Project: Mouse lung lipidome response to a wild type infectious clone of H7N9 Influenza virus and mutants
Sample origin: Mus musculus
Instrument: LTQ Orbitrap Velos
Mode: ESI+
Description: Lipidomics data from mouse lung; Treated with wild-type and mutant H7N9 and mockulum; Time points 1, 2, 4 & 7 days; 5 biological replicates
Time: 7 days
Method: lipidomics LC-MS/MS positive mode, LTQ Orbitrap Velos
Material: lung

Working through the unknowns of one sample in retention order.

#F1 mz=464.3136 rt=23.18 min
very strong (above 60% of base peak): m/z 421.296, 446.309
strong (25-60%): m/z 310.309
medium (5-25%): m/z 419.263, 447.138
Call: Ion formula C23H47NO6P+; adduct and structure open. This scan alone may not settle the call.

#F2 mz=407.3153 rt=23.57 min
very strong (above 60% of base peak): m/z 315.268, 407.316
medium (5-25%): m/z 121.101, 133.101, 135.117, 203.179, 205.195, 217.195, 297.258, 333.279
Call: Ion C25H43O4+, likely [M+H]+ of C25H42O4; structure open.
Peaks:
  121.101 = C9H13+
  133.101 = C10H13+
  135.117 = C10H15+
  203.179 = C15H23+
  205.195 = C15H25+
  217.195 = C16H25+
  297.258 = C22H33+
  315.268 = C22H35O+ (loss of C3H8O3)
  333.279 = C22H37O2+ (loss of C3H6O2)
  407.316 = C25H43O4+ (precursor)

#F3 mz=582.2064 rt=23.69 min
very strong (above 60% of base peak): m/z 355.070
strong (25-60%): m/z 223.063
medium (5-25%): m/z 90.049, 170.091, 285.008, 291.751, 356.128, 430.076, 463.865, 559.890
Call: Reads as siloxane background ion.

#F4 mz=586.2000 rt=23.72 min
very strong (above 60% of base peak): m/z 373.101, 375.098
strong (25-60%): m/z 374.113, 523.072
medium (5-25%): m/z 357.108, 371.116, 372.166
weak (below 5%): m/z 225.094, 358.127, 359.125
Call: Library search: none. Tentative formulas, best first: C32H32N3O6S+ (83% of fragment height).

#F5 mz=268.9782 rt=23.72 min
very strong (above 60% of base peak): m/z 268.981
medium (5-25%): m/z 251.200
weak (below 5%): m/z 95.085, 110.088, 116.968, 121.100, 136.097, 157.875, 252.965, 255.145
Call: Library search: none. No confident formula.

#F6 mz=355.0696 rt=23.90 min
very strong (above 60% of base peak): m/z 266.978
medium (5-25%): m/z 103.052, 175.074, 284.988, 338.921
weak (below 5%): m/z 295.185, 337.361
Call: Reads as siloxane background ion. This scan alone may not settle the call.

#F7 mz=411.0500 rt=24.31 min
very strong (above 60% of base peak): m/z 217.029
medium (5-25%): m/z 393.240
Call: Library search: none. Tentative formulas, best first: C19H16NaO7S+ (50% of fragment height).

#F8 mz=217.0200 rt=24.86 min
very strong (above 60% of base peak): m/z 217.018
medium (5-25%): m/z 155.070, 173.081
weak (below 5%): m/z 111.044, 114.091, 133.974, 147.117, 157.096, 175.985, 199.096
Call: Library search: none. No confident formula.

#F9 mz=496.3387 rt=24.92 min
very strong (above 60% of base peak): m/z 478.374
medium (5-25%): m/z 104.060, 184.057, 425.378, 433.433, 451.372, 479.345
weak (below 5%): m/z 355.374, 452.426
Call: Ion formula C24H51NO7P+; adduct and structure open. This scan alone may not settle the call. Some main peaks are unassigned, so the spectrum may be mixed.

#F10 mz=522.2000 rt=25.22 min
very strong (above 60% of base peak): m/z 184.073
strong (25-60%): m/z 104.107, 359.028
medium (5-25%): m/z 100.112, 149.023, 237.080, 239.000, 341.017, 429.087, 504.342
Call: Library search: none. No confident formula. Small ions: 104.107 C5H14NO+, 100.112 C6H14N+. Possible markers: 104.107 (choline).

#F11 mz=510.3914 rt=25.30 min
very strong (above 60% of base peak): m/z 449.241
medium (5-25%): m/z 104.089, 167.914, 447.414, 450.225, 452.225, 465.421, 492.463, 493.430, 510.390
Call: Ion formula C26H57NO6P+; adduct and structure open. This scan alone may not settle the call. Some main peaks are unassigned, so the spectrum may be mixed.

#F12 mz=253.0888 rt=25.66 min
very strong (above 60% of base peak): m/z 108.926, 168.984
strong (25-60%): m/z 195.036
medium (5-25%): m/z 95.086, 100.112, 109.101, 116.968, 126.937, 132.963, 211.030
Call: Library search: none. No confident formula. Small ions: 109.101 C8H13+, 95.086 C7H11+.

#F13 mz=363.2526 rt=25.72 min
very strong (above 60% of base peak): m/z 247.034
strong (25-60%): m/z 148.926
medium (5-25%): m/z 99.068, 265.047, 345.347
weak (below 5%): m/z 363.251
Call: Ion formula C22H35O4+; adduct and structure open. This scan alone may not settle the call. Some main peaks are unassigned, so the spectrum may be mixed.

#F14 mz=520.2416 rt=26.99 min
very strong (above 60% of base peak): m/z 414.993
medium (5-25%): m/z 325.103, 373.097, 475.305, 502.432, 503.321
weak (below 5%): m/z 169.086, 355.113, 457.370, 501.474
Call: Reads as siloxane background ion. This scan alone may not settle the call.

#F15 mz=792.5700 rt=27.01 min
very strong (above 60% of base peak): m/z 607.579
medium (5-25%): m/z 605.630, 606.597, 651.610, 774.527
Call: Best ion formula, uncertain: C42H83NO10P+. This scan alone may not settle the call.

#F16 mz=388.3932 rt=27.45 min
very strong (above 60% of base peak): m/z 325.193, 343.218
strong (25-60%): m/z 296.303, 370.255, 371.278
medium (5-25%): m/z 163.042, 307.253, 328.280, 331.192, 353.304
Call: Ion formula C27H50N+; adduct and structure open. This scan alone may not settle the call.

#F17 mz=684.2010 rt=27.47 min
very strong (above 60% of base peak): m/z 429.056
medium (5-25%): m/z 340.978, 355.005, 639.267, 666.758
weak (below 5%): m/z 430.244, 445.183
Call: Reads as siloxane background ion. This scan alone may not settle the call.

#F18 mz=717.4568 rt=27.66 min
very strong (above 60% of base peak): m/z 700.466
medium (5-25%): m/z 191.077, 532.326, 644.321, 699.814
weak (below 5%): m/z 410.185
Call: Best ion formula, uncertain: C42H61N4O6+. This scan alone may not settle the call. Some main peaks are unassigned, so the spectrum may be mixed.

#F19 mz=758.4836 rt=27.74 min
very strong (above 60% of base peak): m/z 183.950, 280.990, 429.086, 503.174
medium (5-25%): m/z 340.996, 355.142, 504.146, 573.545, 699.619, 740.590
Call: Best ion formula, uncertain: C44H64N5O6+. This ion alone may not settle the call. Some main peaks are unassigned, so the spectrum may be mixed.

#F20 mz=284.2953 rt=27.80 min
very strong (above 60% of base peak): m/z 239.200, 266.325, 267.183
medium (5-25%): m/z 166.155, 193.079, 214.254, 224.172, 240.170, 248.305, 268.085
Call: Best ion formula, uncertain: C18H38NO+. This scan alone may not settle the call. Some main peaks are unassigned, so the spectrum may be mixed.

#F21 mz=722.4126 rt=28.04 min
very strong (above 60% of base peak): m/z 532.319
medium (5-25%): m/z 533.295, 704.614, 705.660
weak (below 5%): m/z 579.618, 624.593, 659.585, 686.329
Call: [M+Na]+ of C42H57N3O6; best candidate, uncertain: Antioxidant TH-1790, Cc1cc(C(C)(C)C)c(O)c(C)c1Cn1c(=O)n(Cc2c(C)cc(C(C)(C)C)c(O)c2C)c(=O)n(Cc2c(C)cc(C(C)(C)C)c(O)c2C)c1=O. Likely class: Benzene and substituted derivatives. This scan alone may not settle the call.
Structure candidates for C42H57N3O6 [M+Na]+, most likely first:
  Antioxidant TH-1790, Cc1cc(C(C)(C)C)c(O)c(C)c1Cn1c(=O)n(Cc2c(C)cc(C(C)(C)C)c(O)c2C)c(=O)n(Cc2c(C)cc(C(C)(C)C)c(O)c2C)c1=O, p=0.53
  CCc1cc(Cn2c(=O)n(Cc3cc(CC)c(O)c(C(C)(C)C)c3)c(=O)n(Cc3cc(CC)c(O)c(C(C)(C)C)c3)c2=O)cc(C(C)(C)C)c1O, p=0.03
  CC(C)c1cc(Cn2c(=O)n(Cc3cc(C(C)C)c(O)c(C(C)C)c3)c(=O)n(Cc3cc(C(C)C)c(O)c(C(C)C)c3)c2=O)cc(C(C)C)c1O, p=0.03
  other, p=0.41

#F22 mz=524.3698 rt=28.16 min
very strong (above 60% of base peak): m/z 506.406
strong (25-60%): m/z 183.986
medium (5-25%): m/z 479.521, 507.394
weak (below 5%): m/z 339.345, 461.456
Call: Best ion formula, uncertain: C26H55NO7P+. Some main peaks are unassigned, so the spectrum may be mixed.

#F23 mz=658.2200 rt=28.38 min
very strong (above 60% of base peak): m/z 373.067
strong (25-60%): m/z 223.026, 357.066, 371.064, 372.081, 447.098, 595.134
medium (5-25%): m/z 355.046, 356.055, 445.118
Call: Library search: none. Tentative formulas, best first: C29H37N3NaO13+ (86% of fragment height).

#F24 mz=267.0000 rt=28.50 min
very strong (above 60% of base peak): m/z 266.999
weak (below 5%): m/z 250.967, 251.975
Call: Reads as inorganic or metal-containing ion. This scan alone may not settle the call.

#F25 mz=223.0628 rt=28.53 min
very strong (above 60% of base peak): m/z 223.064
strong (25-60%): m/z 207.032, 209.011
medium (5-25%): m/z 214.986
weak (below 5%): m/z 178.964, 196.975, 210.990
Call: Reads as siloxane background ion.

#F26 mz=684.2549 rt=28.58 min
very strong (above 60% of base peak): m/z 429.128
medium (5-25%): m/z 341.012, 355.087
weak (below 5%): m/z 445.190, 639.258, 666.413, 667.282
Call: Reads as siloxane background ion. This scan alone may not settle the call.

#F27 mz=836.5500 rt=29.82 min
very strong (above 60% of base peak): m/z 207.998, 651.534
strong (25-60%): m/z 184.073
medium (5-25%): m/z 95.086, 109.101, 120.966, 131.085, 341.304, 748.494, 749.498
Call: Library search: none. No confident formula. Small ions: 131.085 C10H11+, 109.101 C8H13+, 95.086 C7H11+.

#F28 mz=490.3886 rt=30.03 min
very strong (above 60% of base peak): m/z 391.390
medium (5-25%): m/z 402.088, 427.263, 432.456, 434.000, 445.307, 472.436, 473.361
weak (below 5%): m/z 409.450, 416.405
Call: Best ion formula, uncertain: C30H52NO4+.

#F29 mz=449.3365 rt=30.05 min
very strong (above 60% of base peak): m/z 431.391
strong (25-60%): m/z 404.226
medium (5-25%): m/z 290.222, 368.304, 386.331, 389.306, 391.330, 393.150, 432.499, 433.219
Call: Best ion formula, uncertain: C26H45N2O4+. This scan alone may not settle the call. Some main peaks are unassigned, so the spectrum may be mixed.

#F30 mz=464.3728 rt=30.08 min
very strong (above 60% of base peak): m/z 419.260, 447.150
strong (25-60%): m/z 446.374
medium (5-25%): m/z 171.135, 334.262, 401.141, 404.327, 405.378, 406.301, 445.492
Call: Best ion formula, uncertain: C28H50NO4+. This scan alone may not settle the call. Some main peaks are unassigned, so the spectrum may be mixed.

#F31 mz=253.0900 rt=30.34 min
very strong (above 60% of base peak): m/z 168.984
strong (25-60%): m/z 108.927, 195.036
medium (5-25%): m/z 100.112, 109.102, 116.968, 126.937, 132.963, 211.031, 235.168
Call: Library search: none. No confident formula. Small ions: 109.102 C8H13+.

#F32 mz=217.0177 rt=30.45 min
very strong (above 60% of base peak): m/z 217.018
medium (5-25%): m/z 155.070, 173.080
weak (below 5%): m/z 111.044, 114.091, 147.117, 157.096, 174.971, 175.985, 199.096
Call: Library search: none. No confident formula. Small ions: 111.044 C6H7O2+.

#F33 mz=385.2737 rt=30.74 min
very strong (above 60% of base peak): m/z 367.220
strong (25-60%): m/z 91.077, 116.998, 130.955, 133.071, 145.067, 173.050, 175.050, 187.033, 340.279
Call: Ion formula C25H37O3+; adduct and structure open. This scan alone may not settle the call. Some main peaks are unassigned, so the spectrum may be mixed.

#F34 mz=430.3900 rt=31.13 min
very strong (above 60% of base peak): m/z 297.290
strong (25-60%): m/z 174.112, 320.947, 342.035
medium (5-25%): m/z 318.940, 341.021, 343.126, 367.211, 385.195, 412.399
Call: Ion formula C25H52NO4+; adduct and structure open. This scan alone may not settle the call.
